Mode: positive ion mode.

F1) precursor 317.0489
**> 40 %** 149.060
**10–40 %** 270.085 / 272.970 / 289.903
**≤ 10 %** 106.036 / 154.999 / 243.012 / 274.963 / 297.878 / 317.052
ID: Tentative formulas, best first: C12H13O10+ (33% of fragment height). Retention 131 s.

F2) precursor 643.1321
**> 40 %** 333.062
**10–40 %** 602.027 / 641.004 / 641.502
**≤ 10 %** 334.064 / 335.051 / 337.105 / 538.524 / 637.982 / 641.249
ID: Ion formula probably C24H28N8NaO8S2+. This scan alone may not settle the call. Retention 198 s.

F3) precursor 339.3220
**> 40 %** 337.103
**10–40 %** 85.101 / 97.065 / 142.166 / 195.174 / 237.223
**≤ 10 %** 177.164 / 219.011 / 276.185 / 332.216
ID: By mass alone: 85.101 C6H13+. Retention 447 s.

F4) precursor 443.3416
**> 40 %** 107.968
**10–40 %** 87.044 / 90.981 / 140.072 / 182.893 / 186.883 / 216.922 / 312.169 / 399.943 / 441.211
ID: By mass alone: 140.072 C7H10NO2+, 87.044 C4H7O2+. Retention 550 s.

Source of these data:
Acquired on: impact
Study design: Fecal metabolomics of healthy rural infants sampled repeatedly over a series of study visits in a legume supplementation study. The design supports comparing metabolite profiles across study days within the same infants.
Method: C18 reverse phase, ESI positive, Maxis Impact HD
Run type: standard
Project: Malawi Legume Study
Accession: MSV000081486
